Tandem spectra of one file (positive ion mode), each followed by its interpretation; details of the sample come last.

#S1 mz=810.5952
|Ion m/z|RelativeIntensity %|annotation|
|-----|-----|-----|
|184.0729|100||
|810.5986|39|precursor|
|807.5685|17||
|808.5760|16||
|626.5266|7||
|625.5173|5|C41H69O4+|
|339.2881|5|C21H39O3+|
|207.9965|5|C3H8NNaO6P+|
|355.2890|4||
|185.0759|4||
|623.4997|4||
|503.6516|4||
|749.5055|4||
Call: Tentative composition C44H86NNaO8P+. Likely class: Glycerophospholipids. This ion alone may not settle the call. Confidence 0.85. RT = 9.3 min

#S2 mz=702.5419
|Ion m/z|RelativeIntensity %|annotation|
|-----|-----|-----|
|184.0724|100|C5H15NO4P+|
|339.2878|15|C21H39O3+|
|313.2732|13|C19H37O3+|
|561.5229|9|C37H69O3+|
|83.0836|6||
|700.4984|6||
|364.2521|6||
|279.2619|5||
|633.6277|5||
|436.2880|5||
|146.9782|5||
|317.8577|5||
|340.2907|4||
|358.7551|4||
Call: Tentative composition C39H77NO7P+. Likely class: Glycerophospholipids. Confidence 0.80. RT = 9.3 min

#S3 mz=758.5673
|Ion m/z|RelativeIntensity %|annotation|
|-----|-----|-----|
|184.0729|100|C5H15NO4P+|
|758.5671|32|precursor|
|756.5558|20||
|146.9823|11||
|125.0003|8||
|697.4708|7||
|551.4995|5|C35H67O4+|
|552.5123|5||
Call: Probably PC 34:2, C42H80NO8P, as [M+H]+. This scan alone may not settle the call. Confidence 0.82. RT = 9.5 min

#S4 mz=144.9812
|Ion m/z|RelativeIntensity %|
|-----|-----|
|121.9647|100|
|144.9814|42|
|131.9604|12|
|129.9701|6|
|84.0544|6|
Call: Reads as inorganic or metal-containing ion. Confidence 0.65. RT = 9.5 min

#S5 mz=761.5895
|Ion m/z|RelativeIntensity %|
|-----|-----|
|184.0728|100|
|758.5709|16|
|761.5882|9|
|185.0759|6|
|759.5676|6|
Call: Probably PC 34:1, C42H82NO8P, as [M+H]+. What was isolated is the M+1 isotope of that ion. Confidence 0.74. RT = 9.6 min

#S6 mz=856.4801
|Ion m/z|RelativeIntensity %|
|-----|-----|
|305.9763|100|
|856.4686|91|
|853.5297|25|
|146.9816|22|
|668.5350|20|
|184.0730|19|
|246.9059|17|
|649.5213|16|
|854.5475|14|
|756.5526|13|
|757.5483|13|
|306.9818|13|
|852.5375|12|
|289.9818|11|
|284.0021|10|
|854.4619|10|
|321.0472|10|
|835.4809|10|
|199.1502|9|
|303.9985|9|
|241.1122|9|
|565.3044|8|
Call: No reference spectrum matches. No confident formula. RT = 9.8 min

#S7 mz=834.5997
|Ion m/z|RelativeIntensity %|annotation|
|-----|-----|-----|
|184.0728|100|C5H15NO4P+|
|834.5993|28|precursor|
|651.5337|24|C43H71O4+|
|832.5837|16||
|649.5161|10||
|652.5351|7||
|185.0759|6||
|341.3098|6||
|653.5380|6||
|773.4968|5||
|79.0546|5|C6H7+|
|268.0004|4|C10H7NO6P+|
|479.3254|4|C28H48O4P+|
Call: Ion C48H85NO8P+, likely [M+H]+ of C48H84NO8P; structure open. Likely class: Glycerophospholipids. Confidence 0.97. RT = 9.9 min

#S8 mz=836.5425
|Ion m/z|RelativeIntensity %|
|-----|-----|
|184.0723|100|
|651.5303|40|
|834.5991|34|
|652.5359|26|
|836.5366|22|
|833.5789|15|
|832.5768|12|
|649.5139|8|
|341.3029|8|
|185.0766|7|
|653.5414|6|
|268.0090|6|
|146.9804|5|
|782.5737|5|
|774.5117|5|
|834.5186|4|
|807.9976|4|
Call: Ion C46H79NO10P+, likely [M+H]+ of C46H78NO10P; structure open. RT = 9.9 min

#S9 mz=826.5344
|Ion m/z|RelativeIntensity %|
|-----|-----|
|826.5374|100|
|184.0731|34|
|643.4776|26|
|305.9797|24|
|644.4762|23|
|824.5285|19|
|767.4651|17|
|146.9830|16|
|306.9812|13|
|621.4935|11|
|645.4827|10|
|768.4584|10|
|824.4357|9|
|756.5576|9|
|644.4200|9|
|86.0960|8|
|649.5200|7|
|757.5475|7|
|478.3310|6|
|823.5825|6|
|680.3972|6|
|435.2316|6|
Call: Tentative composition C46H78NNaO8P+. RT = 10.3 min

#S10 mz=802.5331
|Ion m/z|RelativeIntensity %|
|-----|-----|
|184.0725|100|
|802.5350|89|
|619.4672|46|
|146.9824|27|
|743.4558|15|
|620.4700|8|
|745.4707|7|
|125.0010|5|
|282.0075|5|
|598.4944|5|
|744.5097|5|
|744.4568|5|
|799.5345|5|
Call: Tentative composition C44H78NNaO8P+. Likely class: Glycerophospholipids. Confidence 0.58. RT = 10.7 min

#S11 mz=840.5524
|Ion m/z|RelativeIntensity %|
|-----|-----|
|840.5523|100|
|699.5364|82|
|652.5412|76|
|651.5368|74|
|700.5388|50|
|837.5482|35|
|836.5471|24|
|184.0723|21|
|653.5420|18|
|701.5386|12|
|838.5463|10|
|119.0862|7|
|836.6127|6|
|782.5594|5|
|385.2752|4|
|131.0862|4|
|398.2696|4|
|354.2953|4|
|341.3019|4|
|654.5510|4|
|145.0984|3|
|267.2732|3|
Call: Tentative composition C49H79NO8P+. RT = 10.9 min

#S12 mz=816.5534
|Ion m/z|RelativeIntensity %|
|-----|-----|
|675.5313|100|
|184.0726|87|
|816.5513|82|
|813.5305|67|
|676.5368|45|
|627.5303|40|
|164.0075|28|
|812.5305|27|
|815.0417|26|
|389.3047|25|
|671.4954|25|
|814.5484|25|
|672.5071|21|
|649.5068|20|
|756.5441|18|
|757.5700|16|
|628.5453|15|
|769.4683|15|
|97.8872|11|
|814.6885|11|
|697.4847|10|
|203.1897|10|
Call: Tentative composition C47H79NO8P+. RT = 11.2 min

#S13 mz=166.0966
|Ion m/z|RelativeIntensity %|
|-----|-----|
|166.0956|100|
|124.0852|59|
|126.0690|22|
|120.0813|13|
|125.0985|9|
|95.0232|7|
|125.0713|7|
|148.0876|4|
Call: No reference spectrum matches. No confident formula. Precursor loses C2H2O to 124.0852. By mass alone: 95.0232 C4H3N2O+. RT = 11.9 min

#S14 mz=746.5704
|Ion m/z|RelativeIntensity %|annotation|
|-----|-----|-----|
|605.5524|100||
|184.0721|77|C5H15NO4P+|
|746.5687|52|precursor|
|606.5535|37||
|361.2721|36|C23H37O3+|
|602.5203|25||
|609.5182|24|C34H74O6P+|
|607.5530|19||
|478.3247|15||
|733.5721|13||
|732.5541|12||
|146.9803|12||
|743.5464|11||
|147.1167|11|C11H15+|
|109.1016|10|C8H13+|
|308.2802|10||
|390.2825|10||
|119.0849|9|C9H11+|
|203.1778|9|C15H23+|
|305.2865|9||
|267.2704|8||
|494.2257|8||
Call: Composition C41H81NO8P+; not identified further. Confidence 0.94. RT = 12.0 min

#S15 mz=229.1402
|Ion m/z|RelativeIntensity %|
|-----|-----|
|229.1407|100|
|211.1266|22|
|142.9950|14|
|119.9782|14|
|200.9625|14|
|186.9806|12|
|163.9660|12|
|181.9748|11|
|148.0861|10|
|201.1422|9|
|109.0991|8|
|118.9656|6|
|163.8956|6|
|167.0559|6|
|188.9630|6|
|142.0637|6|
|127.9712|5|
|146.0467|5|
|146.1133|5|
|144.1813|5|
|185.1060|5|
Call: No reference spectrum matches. No confident formula. By mass alone: 148.0861 C8H10N3+. RT = 12.1 min

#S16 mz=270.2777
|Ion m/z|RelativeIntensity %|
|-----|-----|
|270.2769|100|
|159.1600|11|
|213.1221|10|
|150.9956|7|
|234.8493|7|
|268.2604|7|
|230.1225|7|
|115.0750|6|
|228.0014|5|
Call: Tentative composition C17H36NO+. This scan alone may not settle the call. RT = 12.1 min

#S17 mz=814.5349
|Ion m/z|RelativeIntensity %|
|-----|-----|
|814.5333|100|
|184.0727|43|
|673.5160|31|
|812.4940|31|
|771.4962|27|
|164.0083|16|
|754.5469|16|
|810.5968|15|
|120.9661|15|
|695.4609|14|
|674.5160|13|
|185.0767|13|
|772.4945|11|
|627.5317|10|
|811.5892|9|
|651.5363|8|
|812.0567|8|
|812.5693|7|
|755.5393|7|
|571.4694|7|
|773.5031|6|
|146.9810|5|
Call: Tentative composition C45H78NNaO8P+. RT = 12.2 min

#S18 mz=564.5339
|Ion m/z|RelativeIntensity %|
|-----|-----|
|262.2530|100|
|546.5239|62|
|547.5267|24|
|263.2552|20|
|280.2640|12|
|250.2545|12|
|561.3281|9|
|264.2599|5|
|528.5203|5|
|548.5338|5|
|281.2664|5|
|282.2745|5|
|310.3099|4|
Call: Tentative composition C36H70NO3+. This spectrum alone may not be enough to confirm it. RT = 12.5 min

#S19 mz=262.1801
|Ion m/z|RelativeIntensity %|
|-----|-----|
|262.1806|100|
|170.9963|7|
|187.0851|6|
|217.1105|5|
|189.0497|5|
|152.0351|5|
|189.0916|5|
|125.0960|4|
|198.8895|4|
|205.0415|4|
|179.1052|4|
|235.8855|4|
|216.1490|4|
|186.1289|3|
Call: Tentative composition C16H24NO2+. This scan alone may not settle the call. RT = 12.5 min

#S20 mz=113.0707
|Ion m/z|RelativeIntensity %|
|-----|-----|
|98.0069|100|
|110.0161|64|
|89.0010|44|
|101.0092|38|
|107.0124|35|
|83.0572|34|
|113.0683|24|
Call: Tentative composition C5H9N2O+. This spectrum alone may not be enough to confirm it. Some main peaks are unassigned, so the spectrum may be mixed. RT = 12.7 min

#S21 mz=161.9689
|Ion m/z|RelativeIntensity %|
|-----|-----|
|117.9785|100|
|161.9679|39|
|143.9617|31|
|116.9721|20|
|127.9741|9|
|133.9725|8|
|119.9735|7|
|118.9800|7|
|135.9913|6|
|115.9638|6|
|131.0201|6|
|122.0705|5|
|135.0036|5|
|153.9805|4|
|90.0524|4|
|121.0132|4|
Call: Reads as inorganic or metal-containing ion. Confidence 0.80. RT = 13.0 min

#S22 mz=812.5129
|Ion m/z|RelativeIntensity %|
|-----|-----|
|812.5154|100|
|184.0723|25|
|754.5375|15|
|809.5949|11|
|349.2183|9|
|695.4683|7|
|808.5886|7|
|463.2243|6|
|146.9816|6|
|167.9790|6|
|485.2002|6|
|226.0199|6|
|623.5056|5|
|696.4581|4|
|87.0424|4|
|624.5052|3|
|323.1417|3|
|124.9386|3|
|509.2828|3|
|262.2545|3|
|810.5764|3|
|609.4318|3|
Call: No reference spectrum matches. No confident formula. Precursor loses C8H13NO5 to 609.4318. RT = 13.0 min

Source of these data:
Source: Mus musculus
MS platform: Bruker impact HD (Q-TOF)
Study design: Maternal and fetal metabolites of pregnant mice at embryonic day 16.5 were profiled by LC-MS.
Time: embryonic day 16.5
Title: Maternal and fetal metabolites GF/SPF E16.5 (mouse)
